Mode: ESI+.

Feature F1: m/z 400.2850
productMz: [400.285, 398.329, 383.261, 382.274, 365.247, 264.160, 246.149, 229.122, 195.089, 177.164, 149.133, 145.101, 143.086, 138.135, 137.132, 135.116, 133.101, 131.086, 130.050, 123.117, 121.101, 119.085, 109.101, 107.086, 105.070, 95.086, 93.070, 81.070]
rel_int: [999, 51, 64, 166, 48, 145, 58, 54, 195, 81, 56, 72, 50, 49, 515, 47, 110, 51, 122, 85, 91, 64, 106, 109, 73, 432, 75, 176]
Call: Ion formula probably C25H38NO3+. (p = 0.79). Retention 8.9 min.
Peak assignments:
400.285 precursor
382.274 C25H36NO2+
365.247 C25H33O2+
264.160 C15H22NO3+
246.149 C15H20NO2+
229.122 C15H17O2+
177.164 C13H21+
149.133 C11H17+
145.101 C11H13+
143.086 C11H11+
135.116 C10H15+
133.101 C10H13+
131.086 C10H11+
130.050 C5H8NO3+
123.117 C9H15+
121.101 C9H13+
119.085 C9H11+
109.101 C8H13+
107.086 C8H11+
105.070 C8H9+
95.086 C7H11+
93.070 C7H9+
81.070 C6H9+

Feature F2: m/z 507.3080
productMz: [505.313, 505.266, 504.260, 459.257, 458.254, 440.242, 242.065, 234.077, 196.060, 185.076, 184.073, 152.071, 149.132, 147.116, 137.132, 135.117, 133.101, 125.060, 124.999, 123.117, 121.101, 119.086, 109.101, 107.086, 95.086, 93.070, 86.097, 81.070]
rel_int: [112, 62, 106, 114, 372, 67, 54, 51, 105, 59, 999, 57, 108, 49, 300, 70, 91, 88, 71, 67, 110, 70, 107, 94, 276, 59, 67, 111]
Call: By mass alone: 149.132 C11H17+, 135.117 C10H15+, 133.101 C10H13+, 123.117 C9H15+, 121.101 C9H13+, 119.086 C9H11+, 109.101 C8H13+, 107.086 C8H11+, 95.086 C7H11+, 93.070 C7H9+, 86.097 C5H12N+, 81.070 C6H9+. Retention 9.2 min.

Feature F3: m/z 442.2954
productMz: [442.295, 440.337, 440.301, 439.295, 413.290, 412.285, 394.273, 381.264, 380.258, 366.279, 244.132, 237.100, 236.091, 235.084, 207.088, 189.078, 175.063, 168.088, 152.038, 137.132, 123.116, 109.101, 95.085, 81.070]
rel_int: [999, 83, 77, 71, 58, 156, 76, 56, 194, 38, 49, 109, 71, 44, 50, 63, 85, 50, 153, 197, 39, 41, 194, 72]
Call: Mass differences fit CH2O to 412.285. By mass alone: 123.116 C9H15+, 109.101 C8H13+, 95.085 C7H11+, 81.070 C6H9+. Retention 8.9 min.

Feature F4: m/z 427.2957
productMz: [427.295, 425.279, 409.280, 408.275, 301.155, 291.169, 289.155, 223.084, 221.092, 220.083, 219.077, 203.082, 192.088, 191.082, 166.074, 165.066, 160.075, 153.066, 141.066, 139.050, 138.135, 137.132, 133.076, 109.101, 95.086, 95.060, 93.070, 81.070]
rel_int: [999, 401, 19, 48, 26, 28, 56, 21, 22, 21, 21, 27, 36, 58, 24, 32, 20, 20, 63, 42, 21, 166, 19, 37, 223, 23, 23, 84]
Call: Ion formula probably C26H39N2O3+. (p = 0.65). Retention 8.9 min.
Peak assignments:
427.295 precursor
301.155 C17H21N2O3+
291.169 C16H23N2O3+
289.155 C16H21N2O3+
221.092 C11H13N2O3+
219.077 C11H11N2O3+
203.082 C11H11N2O2+
191.082 C10H11N2O2+
165.066 C8H9N2O2+
160.075 C10H10NO+
153.066 C7H9N2O2+
141.066 C6H9N2O2+
139.050 C6H7N2O2+
133.076 C8H9N2+
109.101 C8H13+
95.086 C7H11+
95.060 C5H7N2+
93.070 C7H9+
81.070 C6H9+

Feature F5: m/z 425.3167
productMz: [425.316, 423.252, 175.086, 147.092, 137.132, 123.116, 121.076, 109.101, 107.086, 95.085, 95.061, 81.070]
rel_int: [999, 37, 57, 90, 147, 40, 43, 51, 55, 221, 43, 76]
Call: Ion formula probably C27H41N2O2+. (p = 0.58). Retention 9.5 min.
Peak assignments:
425.316 precursor
175.086 C10H11N2O+
147.092 C9H11N2+
123.116 C9H15+
121.076 C7H9N2+
109.101 C8H13+
107.086 C8H11+
95.085 C7H11+
95.061 C5H7N2+
81.070 C6H9+
Chance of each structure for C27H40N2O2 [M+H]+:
CC(CCC(=O)O)C1CCC2C3CC=C4C(C)(C)c5[nH]ncc5CC4(C)C3CCC12C (22%)
something else (78%)

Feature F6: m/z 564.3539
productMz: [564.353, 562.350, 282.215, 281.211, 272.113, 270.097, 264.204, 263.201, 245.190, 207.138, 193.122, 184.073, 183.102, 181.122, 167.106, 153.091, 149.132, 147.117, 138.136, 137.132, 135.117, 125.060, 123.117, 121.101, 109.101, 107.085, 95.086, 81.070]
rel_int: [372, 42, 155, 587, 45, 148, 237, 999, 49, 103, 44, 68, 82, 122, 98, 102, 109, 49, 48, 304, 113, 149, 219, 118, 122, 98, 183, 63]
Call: Ion formula probably C31H50NO8+. (p = 0.65). Retention 9.2 min.
Peak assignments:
281.211 C17H29O3+
272.113 C12H18NO6+
270.097 C12H16NO6+
263.201 C17H27O2+
245.190 C17H25O+
207.138 C13H19O2+
193.122 C12H17O2+
183.102 C10H15O3+
181.122 C11H17O2+
167.106 C10H15O2+
153.091 C9H13O2+
149.132 C11H17+
147.117 C11H15+
135.117 C10H15+
125.060 C7H9O2+
123.117 C9H15+
121.101 C9H13+
109.101 C8H13+
107.085 C8H11+
95.086 C7H11+
81.070 C6H9+

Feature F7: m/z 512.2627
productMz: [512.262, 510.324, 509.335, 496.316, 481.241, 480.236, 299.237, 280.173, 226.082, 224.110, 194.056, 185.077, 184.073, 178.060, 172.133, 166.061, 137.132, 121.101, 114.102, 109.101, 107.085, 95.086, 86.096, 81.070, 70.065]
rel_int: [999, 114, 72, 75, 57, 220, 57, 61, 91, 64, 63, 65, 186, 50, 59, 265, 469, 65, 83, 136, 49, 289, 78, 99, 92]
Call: Mass differences fit CH4O to 480.236. By mass alone: 121.101 C9H13+, 109.101 C8H13+, 107.085 C8H11+, 95.086 C7H11+, 86.096 C5H12N+, 81.070 C6H9+, 70.065 C4H8N+. Retention 9.2 min.

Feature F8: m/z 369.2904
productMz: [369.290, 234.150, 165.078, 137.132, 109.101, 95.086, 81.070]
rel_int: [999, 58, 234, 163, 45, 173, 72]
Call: By mass alone: 109.101 C8H13+, 95.086 C7H11+, 81.070 C6H9+. Retention 9.3 min.

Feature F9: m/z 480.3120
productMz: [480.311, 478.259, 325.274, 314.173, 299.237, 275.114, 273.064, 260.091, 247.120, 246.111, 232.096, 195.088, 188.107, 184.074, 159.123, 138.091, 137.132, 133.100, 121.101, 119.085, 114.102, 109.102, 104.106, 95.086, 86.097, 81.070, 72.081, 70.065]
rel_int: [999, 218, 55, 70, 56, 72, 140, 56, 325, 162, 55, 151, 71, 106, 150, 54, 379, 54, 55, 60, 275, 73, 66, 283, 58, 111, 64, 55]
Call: Likely formula C23H46NO7P ([M+H]+, ion C23H47NO7P+). Class: Glycerophospholipids. This scan alone may not settle the call. (p = 0.80). Retention 9.3 min.
Peak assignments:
480.311 precursor
325.274 C20H37O3+
314.173 C12H29NO6P+
299.237 C21H31O+
232.096 C13H14NO3+
188.107 C12H14NO+
184.074 C5H15NO4P+
138.091 C8H12NO+
133.100 C10H13+
121.101 C9H13+
119.085 C9H11+
109.102 C8H13+
104.106 C5H14NO+
95.086 C7H11+
86.097 C5H12N+
81.070 C6H9+
72.081 C4H10N+
70.065 C4H8N+
Chance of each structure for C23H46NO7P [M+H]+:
GP-NAE 18:1, CCCCCCCCC=CCCCCCCCC(=O)NCCOP(=O)(O)OCC(O)CO (42%)
something else (58%)

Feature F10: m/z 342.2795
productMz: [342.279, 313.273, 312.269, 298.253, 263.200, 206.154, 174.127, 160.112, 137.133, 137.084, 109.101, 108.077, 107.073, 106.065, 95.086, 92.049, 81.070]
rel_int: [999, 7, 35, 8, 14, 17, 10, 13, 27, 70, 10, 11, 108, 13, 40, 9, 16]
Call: Mass differences fit CH2O to 312.269. Candidate ion formulas, none certain: C23H36NO+ 0.86. Top candidate: [M+H]+ of C23H35NO. If C23H36NO+: peaks explained: 312.269 C22H34N+, 298.253 C21H32N+, 206.154 C13H20NO+, 174.127 C12H16N+, 160.112 C11H14N+, 109.101 C8H13+, 106.065 C7H8N+, 95.086 C7H11+, 92.049 C6H6N+, 81.070 C6H9+. Retention 9.0 min.

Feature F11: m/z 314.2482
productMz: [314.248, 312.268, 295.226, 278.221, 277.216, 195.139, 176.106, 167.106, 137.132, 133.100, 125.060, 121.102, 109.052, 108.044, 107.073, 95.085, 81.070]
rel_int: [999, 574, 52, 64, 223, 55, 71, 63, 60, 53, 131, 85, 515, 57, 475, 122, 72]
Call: By mass alone: 121.102 C9H13+, 95.085 C7H11+, 81.070 C6H9+. Retention 9.0 min.

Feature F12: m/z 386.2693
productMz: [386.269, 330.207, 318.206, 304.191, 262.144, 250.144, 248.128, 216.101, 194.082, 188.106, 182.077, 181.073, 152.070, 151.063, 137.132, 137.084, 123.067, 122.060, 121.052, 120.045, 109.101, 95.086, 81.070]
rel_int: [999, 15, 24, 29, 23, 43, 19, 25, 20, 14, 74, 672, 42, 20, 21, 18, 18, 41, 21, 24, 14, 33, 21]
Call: Ion formula probably C24H36NO3+. (p = 0.65). Retention 9.3 min.
Peak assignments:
386.269 precursor
304.191 C18H26NO3+
250.144 C14H20NO3+
152.070 C8H10NO2+
122.060 C7H8NO+
95.086 C7H11+
Chance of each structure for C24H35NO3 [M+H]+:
COC(=O)c1ccc(OC)c(NCC=C(C)CCC=C(C)CCC=C(C)C)c1 (10%)
something else (90%)

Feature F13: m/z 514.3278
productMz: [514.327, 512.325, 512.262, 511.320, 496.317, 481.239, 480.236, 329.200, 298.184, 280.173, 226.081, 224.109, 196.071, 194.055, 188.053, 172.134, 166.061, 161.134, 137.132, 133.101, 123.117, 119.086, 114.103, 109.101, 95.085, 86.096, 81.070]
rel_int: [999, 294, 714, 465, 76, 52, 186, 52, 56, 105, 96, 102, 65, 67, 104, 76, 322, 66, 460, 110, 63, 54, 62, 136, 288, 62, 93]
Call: Mass differences fit H2O to 496.317. By mass alone: 161.134 C12H17+, 133.101 C10H13+, 123.117 C9H15+, 119.086 C9H11+, 109.101 C8H13+, 95.085 C7H11+, 86.096 C5H12N+, 81.070 C6H9+. Retention 9.2 min.

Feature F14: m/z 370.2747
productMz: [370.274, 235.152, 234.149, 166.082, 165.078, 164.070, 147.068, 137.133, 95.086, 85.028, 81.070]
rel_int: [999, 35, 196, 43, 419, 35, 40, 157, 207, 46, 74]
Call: Candidate ion formulas, none certain: C24H36NO2+ 0.72. Top candidate: [M+H]+ of C24H35NO2. If C24H36NO2+: assigned ions: 234.149 C14H20NO2+, 164.070 C9H10NO2+, 95.086 C7H11+, 85.028 C4H5O2+, 81.070 C6H9+. Retention 9.2 min.

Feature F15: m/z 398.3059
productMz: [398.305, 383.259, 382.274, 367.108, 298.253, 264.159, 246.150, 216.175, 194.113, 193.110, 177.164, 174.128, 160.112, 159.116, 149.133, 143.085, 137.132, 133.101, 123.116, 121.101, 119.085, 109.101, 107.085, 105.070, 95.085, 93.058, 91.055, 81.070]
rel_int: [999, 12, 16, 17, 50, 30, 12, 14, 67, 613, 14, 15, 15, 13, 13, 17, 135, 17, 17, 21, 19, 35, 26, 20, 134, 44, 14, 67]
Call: By mass alone: 109.101 C8H13+, 95.085 C7H11+, 81.070 C6H9+. Candidate ion formulas, none certain: C26H40NO2+ 0.46. Retention 9.3 min.

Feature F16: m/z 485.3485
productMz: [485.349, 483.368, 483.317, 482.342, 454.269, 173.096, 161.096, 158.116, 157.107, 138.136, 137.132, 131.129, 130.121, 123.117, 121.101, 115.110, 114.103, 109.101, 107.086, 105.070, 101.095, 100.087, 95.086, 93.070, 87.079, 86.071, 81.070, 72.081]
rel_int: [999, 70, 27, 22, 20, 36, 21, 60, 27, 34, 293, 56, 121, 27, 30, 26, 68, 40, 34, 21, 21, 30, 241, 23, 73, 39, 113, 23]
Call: By mass alone: 131.129 C5H15N4+, 123.117 C9H15+, 121.101 C9H13+, 109.101 C8H13+, 107.086 C8H11+, 105.070 C8H9+, 95.086 C7H11+, 93.070 C7H9+, 81.070 C6H9+, 72.081 C4H10N+. Retention 9.5 min.

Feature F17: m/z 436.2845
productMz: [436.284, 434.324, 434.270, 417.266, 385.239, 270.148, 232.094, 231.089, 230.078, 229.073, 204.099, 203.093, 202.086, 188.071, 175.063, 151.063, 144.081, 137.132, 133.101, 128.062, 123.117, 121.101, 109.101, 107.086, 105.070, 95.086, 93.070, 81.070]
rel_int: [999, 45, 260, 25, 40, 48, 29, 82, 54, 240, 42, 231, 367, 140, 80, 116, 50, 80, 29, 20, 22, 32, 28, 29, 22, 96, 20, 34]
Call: By mass alone: 144.081 C10H10N+, 133.101 C10H13+, 123.117 C9H15+, 121.101 C9H13+, 109.101 C8H13+, 107.086 C8H11+, 105.070 C8H9+, 95.086 C7H11+, 93.070 C7H9+, 81.070 C6H9+. Retention 8.9 min.

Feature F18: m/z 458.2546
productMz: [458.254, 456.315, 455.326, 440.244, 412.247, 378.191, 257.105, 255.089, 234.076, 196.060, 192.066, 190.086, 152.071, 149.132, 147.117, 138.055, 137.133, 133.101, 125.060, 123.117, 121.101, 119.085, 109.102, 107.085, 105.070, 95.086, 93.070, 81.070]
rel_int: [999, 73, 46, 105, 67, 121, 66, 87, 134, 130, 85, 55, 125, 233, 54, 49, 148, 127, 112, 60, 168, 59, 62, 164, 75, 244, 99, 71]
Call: Mass differences fit H2O to 440.244, CH2O2 to 412.247. Candidate ion formulas, none certain: C26H36NO6+ 0.84. Top candidate: [M+H]+ of C26H35NO6. If C26H36NO6+: main product ions: 440.244 C26H34NO5+, 412.247 C25H34NO4+, 378.191 C20H28NO6+, 234.076 C12H12NO4+, 196.060 C9H10NO4+, 192.066 C10H10NO3+, 190.086 C11H12NO2+, 152.071 C8H10NO2+, 149.132 C11H17+, 147.117 C11H15+, 138.055 C7H8NO2+, 133.101 C10H13+, 125.060 C7H9O2+, 123.117 C9H15+, 121.101 C9H13+, 119.085 C9H11+, 109.102 C8H13+, 107.085 C8H11+, 105.070 C8H9+, 95.086 C7H11+, 93.070 C7H9+, 81.070 C6H9+. Retention 9.2 min.

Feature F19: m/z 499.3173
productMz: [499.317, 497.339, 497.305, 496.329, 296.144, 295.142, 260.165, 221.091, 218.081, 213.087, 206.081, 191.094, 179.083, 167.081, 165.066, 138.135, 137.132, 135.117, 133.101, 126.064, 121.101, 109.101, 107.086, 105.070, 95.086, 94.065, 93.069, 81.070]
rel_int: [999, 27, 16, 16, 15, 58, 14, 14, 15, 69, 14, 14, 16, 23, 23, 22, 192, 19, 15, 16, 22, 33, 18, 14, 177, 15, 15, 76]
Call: By mass alone: 135.117 C10H15+, 133.101 C10H13+, 121.101 C9H13+, 109.101 C8H13+, 107.086 C8H11+, 105.070 C8H9+, 95.086 C7H11+, 94.065 C6H8N+, 93.069 C7H9+, 81.070 C6H9+. Candidate ion formulas, none certain: C29H43N2O5+ 0.16; C26H47N2O5S+ 0.10. Retention 9.2 min.

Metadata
Source: Dictyonella (sponge)
Setting: Solomon Islands
Material: frozen sponge tissue
Extract: dichloromethane-methanol (1:1)
Method: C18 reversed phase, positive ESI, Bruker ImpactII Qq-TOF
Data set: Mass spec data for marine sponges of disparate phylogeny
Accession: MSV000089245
